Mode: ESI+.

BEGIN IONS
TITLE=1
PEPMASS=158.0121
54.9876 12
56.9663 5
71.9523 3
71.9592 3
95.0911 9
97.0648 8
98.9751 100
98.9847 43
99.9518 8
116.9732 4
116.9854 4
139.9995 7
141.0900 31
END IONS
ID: Likely inorganic or metal-containing ion. Confidence 0.80. Retention time: 6.9 min.

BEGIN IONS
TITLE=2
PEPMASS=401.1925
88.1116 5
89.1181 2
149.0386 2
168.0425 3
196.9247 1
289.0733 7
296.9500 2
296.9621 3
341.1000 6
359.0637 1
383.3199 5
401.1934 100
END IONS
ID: C21H30NaO6+; most likely C21H30O6 as [M+Na]+. No structure assigned. Retention time: 7.0 min.

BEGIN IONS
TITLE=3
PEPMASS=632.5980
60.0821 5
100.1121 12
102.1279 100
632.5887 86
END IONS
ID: Tentative formulas, best first: C41H78NO3+ (69% of fragment height). Under C41H78NO3+: main product ions: 102.1279 C6H16N+, 100.1121 C6H14N+. Retention time: 8.3 min.

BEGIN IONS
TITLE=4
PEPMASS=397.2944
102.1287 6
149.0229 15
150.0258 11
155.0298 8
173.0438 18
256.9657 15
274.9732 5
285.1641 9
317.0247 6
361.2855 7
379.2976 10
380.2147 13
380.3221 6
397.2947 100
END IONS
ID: Low-mass fragments fit 102.1287 C6H16N+. Retention time: 7.0 min.

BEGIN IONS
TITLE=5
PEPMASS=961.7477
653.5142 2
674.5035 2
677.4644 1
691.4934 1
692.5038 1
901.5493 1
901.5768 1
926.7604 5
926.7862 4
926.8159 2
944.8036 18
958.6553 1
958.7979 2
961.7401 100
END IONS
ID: Ion formula probably C59H102NaO8+. This ion alone may not settle the call. Retention time: 10.3 min.

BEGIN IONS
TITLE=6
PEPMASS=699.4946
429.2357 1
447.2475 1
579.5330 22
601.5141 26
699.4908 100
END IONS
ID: Probably PA 34:0, C37H73O8P, as [M+Na]+. This ion alone may not settle the call. Confidence 0.72. Retention time: 7.0 min.
Peak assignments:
  429.2357 C20H39NaO6P+
  447.2475 C20H41NaO7P+
  579.5330 C35H72NaO4+
  601.5141 C37H70NaO4+ (loss of H3PO4)
  699.4908 precursor

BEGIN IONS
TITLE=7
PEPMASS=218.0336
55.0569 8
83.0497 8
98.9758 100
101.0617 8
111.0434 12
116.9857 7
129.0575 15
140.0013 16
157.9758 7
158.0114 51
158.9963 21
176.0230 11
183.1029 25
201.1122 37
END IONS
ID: Reads as calcium adduct ion (CaC6H12NO5+). Confidence 0.62. Retention time: 8.9 min.

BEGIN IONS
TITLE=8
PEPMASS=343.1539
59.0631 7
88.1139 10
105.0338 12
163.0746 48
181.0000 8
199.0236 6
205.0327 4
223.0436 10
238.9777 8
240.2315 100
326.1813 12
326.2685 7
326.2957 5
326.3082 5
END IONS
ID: Ion formula probably C20H23O5+. Retention time: 7.1 min.

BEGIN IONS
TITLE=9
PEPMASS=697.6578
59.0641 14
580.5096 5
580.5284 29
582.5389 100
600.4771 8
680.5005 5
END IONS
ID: Likely inorganic or metal-containing ion. Confidence 0.80. Retention time: 11.2 min.

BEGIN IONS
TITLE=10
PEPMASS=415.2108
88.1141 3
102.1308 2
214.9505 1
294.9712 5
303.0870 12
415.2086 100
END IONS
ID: Ion formula probably C24H31O6+. Confidence 0.52. Retention time: 6.9 min.
Peak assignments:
  303.0870 C16H15O6+
  415.2086 precursor

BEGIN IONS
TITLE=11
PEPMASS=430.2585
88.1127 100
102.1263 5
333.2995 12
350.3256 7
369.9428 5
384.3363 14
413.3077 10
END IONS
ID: Low-mass fragments fit 88.1127 C5H14N+. Tentative formulas, best first: C25H36NO5+ (37% of fragment height). Retention time: 17.1 min.

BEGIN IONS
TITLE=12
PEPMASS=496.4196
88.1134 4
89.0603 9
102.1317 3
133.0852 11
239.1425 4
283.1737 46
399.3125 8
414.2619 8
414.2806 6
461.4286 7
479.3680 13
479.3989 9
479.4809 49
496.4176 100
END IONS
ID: C26H58NO7+; most likely C26H54O7 as [M+NH4]+. No structure assigned. Retention time: 7.0 min.

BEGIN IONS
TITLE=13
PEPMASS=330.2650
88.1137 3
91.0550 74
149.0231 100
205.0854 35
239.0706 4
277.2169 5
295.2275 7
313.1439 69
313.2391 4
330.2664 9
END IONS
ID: Ion formula C18H36NO4+; adduct and structure open. Retention time: 16.8 min.

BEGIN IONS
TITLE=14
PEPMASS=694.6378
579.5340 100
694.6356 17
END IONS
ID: Ion formula probably C43H84NO5+. Confidence 0.70. Retention time: 9.5 min.
Peak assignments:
  579.5340 C37H71O4+
  694.6356 precursor

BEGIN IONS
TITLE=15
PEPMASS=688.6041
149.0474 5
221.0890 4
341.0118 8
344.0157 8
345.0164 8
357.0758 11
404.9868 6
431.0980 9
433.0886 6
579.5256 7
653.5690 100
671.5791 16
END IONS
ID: Ion formula probably C47H78NO2+. Confidence 0.60. Retention time: 8.0 min.
Ranked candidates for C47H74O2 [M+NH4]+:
  CCC=CCC=CCC=CCC=CCCCCCC(=O)OC1CCC2(C)C(=CCC3C2CCC2(C)C(C(C)C=CC(C)C(C)C)CCC32)C1: 13%
  none of these: 87%
Peak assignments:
  653.5690 C47H73O+ (loss of H2O + NH3)
  671.5791 C47H75O2+ (loss of NH3)

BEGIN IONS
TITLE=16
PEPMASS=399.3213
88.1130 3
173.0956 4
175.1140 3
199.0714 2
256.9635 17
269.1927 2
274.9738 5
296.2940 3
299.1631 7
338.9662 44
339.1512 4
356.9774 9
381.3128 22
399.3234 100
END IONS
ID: Neutral losses: H2O to 381.3128. Low-mass fragments fit 88.1130 C5H14N+. Retention time: 15.6 min.

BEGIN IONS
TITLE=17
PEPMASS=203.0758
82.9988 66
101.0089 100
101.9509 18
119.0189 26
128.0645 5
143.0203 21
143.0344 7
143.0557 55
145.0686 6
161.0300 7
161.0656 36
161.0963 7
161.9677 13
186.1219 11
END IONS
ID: Neutral losses: C2H2O to 161.0656, C2H4O2 to 143.0557. Retention time: 11.9 min.

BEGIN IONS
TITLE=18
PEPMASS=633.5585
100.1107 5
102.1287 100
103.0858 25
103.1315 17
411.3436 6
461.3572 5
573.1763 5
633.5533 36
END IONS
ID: Ion formula probably C42H74NaO2+. This ion alone may not settle the call. Retention time: 8.3 min.

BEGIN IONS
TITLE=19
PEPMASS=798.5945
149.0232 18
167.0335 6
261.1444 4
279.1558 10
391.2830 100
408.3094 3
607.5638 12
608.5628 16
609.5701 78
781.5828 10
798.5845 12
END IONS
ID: C45H85NO8P+; most likely C45H84NO8P as [M+H]+. No structure assigned. This scan alone may not settle the call. Confidence 0.71. Retention time: 6.9 min.
Peak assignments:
  149.0232 C8H5O3+
  167.0335 C8H7O4+
  391.2830 C24H39O4+
  607.5638 C39H75O4+
  608.5628 C38H74NO4+

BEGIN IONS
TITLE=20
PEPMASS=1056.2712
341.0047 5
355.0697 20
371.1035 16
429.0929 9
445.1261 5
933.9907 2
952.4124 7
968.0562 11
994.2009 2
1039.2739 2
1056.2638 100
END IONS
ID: Likely siloxane background ion. This scan alone may not settle the call. Confidence 0.93. Retention time: 8.8 min.

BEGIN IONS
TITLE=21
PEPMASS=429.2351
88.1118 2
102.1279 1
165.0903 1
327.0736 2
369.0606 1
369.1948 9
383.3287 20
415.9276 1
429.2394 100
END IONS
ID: Low-mass fragments fit 102.1279 C6H16N+, 88.1118 C5H14N+. Retention time: 8.7 min.

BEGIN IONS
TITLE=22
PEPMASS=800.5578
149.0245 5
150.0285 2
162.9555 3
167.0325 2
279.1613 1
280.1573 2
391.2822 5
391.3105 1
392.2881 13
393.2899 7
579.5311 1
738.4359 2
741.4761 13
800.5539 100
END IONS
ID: Probably PE O-40:6, C45H80NO7P, as [M+Na]+. This ion alone may not settle the call. Confidence 0.84. Retention time: 7.5 min.
Peak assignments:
  149.0245 C8H5O3+
  167.0325 C6H8NaO4+
  800.5539 precursor

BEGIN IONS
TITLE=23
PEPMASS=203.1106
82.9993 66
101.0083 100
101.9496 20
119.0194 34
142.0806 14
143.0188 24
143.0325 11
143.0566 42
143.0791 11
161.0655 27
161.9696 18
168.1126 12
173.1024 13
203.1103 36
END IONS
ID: No annotation. Retention time: 9.9 min.

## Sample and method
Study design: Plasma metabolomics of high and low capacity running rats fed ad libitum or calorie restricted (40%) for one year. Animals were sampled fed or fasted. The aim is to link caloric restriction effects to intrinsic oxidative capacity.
This injection: material: lipid standards; run type: standard; method: reversed phase LC-QTOF
Title: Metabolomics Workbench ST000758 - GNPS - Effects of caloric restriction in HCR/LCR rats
